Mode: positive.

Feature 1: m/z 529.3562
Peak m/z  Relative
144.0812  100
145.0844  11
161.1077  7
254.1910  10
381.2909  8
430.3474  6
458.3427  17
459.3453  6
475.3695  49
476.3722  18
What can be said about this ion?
Low-mass fragments fit 161.1077 C10H13N2+. Ranked ion formulas (unconfirmed): C32H50ClN2O2+ 0.22. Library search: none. RT 9.1 min.

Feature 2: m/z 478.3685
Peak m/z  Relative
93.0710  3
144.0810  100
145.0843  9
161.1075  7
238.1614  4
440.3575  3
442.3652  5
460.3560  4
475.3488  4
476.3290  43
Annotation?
Tentative composition C32H48NO2+. (p = 0.79). RT 9.4 min.

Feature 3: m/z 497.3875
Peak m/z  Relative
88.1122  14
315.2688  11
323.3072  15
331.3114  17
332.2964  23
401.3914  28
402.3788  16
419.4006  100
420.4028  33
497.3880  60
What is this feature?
Low-mass fragments fit 88.1122 C5H14N+. No formula scored well. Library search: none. RT 9.6 min.

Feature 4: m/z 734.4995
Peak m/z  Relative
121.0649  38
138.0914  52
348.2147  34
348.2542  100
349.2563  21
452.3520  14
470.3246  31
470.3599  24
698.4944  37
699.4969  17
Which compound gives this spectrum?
Low-mass fragments fit 138.0914 C8H12NO+, 121.0649 C8H9O+. No formula scored well. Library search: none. RT 9.9 min.

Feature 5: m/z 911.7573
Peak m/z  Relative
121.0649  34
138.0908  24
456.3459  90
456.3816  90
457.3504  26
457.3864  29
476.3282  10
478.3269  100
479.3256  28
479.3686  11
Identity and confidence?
The ion at 456.3816 would be the monomer if this is a proton-bound dimer. Low-mass fragments fit 121.0649 C8H9O+. No formula scored well. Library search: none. RT 9.4 min.

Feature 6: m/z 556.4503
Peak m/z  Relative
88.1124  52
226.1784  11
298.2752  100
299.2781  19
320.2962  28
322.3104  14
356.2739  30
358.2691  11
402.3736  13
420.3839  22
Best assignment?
Low-mass fragments fit 88.1124 C5H14N+. No formula scored well. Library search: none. RT 10.1 min.

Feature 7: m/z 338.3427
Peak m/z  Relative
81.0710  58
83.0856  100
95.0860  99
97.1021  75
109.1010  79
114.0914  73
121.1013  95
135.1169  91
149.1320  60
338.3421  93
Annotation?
C22H44NO+; most likely C22H43NO as [M+H]+. No structure assigned. Class: Fatty Acyls. (p = 0.96). RT 9.9 min.
Peaks:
81.0710 = C6H9+
83.0856 = C6H11+
95.0860 = C7H11+
97.1021 = C7H13+
109.1010 = C8H13+
114.0914 = C6H12NO+
121.1013 = C9H13+
135.1169 = C10H15+
149.1320 = C11H17+
338.3421 = C22H44NO+ (precursor)

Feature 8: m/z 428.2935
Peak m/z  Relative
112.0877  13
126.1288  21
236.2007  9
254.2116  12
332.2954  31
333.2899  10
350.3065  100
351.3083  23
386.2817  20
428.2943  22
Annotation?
Neutral losses: C2H2O to 386.2817. Ranked ion formulas (unconfirmed): C23H43NO4P+ 0.12. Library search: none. RT 8.9 min.

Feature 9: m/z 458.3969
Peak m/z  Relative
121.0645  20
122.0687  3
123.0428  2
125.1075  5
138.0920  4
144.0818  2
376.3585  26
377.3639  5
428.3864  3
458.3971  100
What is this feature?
Neutral losses: CH2O to 428.3864. Low-mass fragments fit 138.0920 C8H12NO+, 125.1075 C7H13N2+. No formula scored well. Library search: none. RT 9.8 min.

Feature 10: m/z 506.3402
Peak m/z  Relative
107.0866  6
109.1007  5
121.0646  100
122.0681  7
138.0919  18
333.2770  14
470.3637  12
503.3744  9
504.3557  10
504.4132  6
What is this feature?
Neutral losses: HCl to 470.3637. Low-mass fragments fit 138.0919 C8H12NO+. No formula scored well. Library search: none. RT 9.9 min.

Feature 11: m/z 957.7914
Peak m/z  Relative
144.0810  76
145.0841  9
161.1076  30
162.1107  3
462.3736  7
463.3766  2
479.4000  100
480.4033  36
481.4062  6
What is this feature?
The ion at 479.4000 would be the monomer if this is a proton-bound dimer. Low-mass fragments fit 161.1076 C10H13N2+. No formula scored well. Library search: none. RT 9.8 min.

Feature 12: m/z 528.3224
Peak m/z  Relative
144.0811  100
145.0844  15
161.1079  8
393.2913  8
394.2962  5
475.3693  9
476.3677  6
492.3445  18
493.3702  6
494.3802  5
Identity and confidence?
Neutral losses: HCl to 492.3445. Low-mass fragments fit 161.1079 C10H13N2+. No formula scored well. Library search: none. RT 8.8 min.

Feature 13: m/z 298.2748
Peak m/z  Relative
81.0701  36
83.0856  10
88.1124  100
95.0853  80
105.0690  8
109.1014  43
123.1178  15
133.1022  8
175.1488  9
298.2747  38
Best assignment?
C18H36NO2+; most likely C18H35NO2 as [M+H]+. No structure assigned. (p = 0.77). RT 9.2 min.
Peaks:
81.0701 = C6H9+
83.0856 = C6H11+
88.1124 = C5H14N+
95.0853 = C7H11+
109.1014 = C8H13+
123.1178 = C9H15+
133.1022 = C10H13+
298.2747 = C18H36NO2+ (precursor)

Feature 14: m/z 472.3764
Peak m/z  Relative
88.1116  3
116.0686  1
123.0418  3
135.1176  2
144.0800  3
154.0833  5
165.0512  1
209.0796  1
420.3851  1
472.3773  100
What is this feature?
C28H51NNaO3+; most likely C28H51NO3 as [M+Na]+. No structure assigned. Class: Carboxylic acids and derivatives. Another ion of the same compound would help confirm this. (p = 0.86). RT 9.5 min.
Peaks:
88.1116 = C5H14N+
123.0418 = C5H8NaO2+
135.1176 = C10H15+
154.0833 = C6H13NNaO2+
420.3851 = C27H50NO2+ (loss of CHNaO)
472.3773 = C28H51NNaO3+ (precursor)

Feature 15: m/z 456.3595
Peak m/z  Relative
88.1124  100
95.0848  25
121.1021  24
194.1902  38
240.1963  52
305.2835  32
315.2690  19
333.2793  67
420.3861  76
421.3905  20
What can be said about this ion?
Tentatively His-C22:2, CCCCCC=CCC=CCCCCCCCCCCCC(=O)NC(Cc1ncc[nH]1)C(=O)O or a related isomer (C28H47N3O3, [M+H-H2O]+). (p = 0.63). RT 9.3 min.
Peaks:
88.1124 = C5H14N+
95.0848 = C7H11+
121.1021 = C9H13+
194.1902 = C13H24N+
240.1963 = C14H26NO2+
305.2835 = C21H37O+
315.2690 = C22H35O+
333.2793 = C22H37O2+

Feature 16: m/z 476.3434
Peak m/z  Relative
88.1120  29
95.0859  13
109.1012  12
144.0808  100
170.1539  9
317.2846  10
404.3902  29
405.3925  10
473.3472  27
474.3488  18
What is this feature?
Low-mass fragments fit 109.1012 C8H13+, 95.0859 C7H11+, 88.1120 C5H14N+. No formula scored well. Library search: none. RT 10.0 min.

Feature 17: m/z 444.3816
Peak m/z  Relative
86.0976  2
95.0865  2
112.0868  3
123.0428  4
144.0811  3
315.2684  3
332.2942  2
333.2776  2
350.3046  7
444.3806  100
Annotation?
Low-mass fragments fit 112.0868 C5H10N3+. No formula scored well. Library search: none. RT 8.9 min.

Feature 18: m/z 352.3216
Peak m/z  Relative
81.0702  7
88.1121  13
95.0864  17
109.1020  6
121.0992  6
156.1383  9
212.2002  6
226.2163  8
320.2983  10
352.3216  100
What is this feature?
Tentative composition C22H42NO2+. (p = 0.84). RT 9.2 min.
Peaks:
81.0702 = C6H9+
88.1121 = C5H14N+
95.0864 = C7H11+
109.1020 = C8H13+
156.1383 = C9H18NO+
226.2163 = C14H28NO+
352.3216 = C22H42NO2+ (precursor)

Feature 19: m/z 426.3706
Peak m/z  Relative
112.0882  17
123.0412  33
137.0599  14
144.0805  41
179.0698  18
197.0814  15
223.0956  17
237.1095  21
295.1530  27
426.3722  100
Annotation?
No formula scored well. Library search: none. RT 10.0 min.

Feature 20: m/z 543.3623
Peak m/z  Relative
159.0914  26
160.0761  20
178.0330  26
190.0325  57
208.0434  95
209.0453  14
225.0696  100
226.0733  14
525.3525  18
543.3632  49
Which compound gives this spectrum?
Neutral losses: H2O to 525.3525. Low-mass fragments fit 159.0914 C10H11N2+. Often a marker: 159.0914 (tryptophan immonium); isomers are possible. No formula scored well. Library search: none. RT 9.1 min.

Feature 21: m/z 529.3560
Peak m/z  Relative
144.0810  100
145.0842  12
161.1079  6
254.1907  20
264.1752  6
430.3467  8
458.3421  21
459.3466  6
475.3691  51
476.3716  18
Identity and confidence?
Low-mass fragments fit 161.1079 C10H13N2+. No formula scored well. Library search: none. RT 9.2 min.

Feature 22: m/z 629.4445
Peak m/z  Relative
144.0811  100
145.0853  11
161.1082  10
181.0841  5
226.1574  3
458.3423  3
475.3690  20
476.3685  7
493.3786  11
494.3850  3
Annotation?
Low-mass fragments fit 161.1082 C10H13N2+. No formula scored well. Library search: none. RT 10.1 min.

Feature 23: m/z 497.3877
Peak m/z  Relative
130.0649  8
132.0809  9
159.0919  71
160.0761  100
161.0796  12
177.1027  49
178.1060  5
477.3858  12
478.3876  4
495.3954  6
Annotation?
Low-mass fragments fit 159.0919 C10H11N2+, 132.0809 C9H10N+, 130.0649 C9H8N+. Often a marker: 159.0919 (tryptophan immonium); isomers are possible. No formula scored well. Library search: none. RT 9.6 min.

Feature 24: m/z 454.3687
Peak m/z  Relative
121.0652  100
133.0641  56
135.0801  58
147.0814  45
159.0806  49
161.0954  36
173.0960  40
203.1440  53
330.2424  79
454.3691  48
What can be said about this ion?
C30H48NO2+; most likely C30H47NO2 as [M+H]+. No structure assigned. (p = 0.75). RT 9.0 min.
Peaks:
121.0652 = C8H9O+
133.0641 = C9H9O+
135.0801 = C9H11O+
147.0814 = C10H11O+
159.0806 = C11H11O+
161.0954 = C11H13O+
173.0960 = C12H13O+
203.1440 = C14H19O+
330.2424 = C21H32NO2+
454.3691 = C30H48NO2+ (precursor)

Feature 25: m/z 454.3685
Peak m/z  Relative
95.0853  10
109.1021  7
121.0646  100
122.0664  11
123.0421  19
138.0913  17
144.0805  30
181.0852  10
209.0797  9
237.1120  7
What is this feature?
Ranked ion formulas (unconfirmed): C30H48NO2+ 0.76. If right, neutral C30H47NO2, [M+H]+. If C30H48NO2+: assigned ions: 138.0913 C8H12NO+, 121.0646 C8H9O+, 109.1021 C8H13+, 95.0853 C7H11+. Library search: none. RT 9.7 min.

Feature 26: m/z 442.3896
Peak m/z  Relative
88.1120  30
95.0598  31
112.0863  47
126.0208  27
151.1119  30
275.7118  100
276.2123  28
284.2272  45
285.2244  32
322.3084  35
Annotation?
Tentative composition C26H52NO4+. Much of the strong signal is not assigned to this ion. RT 9.4 min.

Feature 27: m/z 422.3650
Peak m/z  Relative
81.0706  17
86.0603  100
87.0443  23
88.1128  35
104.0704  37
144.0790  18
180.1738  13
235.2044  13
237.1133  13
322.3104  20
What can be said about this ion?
Tentative composition C26H48NO3+. (p = 0.88). RT 9.1 min.
Peaks:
81.0706 = C6H9+
86.0603 = C4H8NO+
87.0443 = C4H7O2+
88.1128 = C5H14N+
104.0704 = C4H10NO2+
322.3104 = C21H40NO+

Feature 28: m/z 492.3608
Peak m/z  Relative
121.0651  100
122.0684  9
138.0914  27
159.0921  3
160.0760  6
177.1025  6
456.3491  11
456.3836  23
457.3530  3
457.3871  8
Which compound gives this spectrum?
Neutral losses: HCl to 456.3836. Low-mass fragments fit 138.0914 C8H12NO+, 121.0651 C8H9O+. No formula scored well. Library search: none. RT 9.4 min.

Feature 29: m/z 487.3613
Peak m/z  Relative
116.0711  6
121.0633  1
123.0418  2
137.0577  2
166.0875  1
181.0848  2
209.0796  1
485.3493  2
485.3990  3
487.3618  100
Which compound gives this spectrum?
Low-mass fragments fit 116.0711 C5H10NO2+. No formula scored well. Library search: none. RT 10.0 min.

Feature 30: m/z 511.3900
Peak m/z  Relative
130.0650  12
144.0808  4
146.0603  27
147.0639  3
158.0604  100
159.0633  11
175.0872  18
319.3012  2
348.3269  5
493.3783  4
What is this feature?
Tentative composition C32H51N2O3+. (p = 0.79). RT 9.0 min.
Peaks:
130.0650 = C9H8N+
146.0603 = C9H8NO+
158.0604 = C10H8NO+
175.0872 = C10H11N2O+
348.3269 = C23H42NO+

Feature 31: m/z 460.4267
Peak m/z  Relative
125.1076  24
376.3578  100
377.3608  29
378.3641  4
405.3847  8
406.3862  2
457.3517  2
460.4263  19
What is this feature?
C29H54N3O+; most likely C29H53N3O as [M+H]+. No structure assigned. (p = 0.83). RT 9.8 min.
Peaks:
125.1076 = C7H13N2+
376.3578 = C25H46NO+ (loss of C4H8N2)
405.3847 = C26H49N2O+ (loss of C3H5N)
460.4263 = C29H54N3O+ (precursor)

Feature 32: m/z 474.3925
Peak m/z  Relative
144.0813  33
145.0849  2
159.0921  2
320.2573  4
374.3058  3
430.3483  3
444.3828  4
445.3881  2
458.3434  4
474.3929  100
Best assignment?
Tentative composition C28H53NNaO3+. Another ion of the same compound would help confirm this. (p = 0.75). RT 9.1 min.
Peaks:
320.2573 = C18H35NNaO2+
444.3828 = C27H51NNaO2+ (loss of CH2O)
474.3929 = C28H53NNaO3+ (precursor)

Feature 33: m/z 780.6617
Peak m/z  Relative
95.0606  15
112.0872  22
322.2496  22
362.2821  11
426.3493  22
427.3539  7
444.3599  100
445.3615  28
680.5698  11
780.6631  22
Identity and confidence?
Low-mass fragments fit 112.0872 C5H10N3+, 95.0606 C5H7N2+. No formula scored well. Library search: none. RT 10.0 min.

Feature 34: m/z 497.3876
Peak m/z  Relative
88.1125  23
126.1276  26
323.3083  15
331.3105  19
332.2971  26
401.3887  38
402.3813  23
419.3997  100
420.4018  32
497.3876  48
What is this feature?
Low-mass fragments fit 126.1276 C8H16N+, 88.1125 C5H14N+. No formula scored well. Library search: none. RT 9.5 min.

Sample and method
Instrument: maXis
Study design: Crude synthetic mixtures of N-acyl amides, made with fatty acids of different chain lengths and unsaturation, were analysed by LC-MS/MS. The spectra serve as reference standards for reverse metabolomics searches of public datasets. There is no biological comparison.
Sample: method: LC-MS/MS positive mode, maXis Q-ToF; material: synthetic N-acyl amide mixture from C22:2 fatty acid; run type: standard
Title: Synthetic mixtures of acyl amides
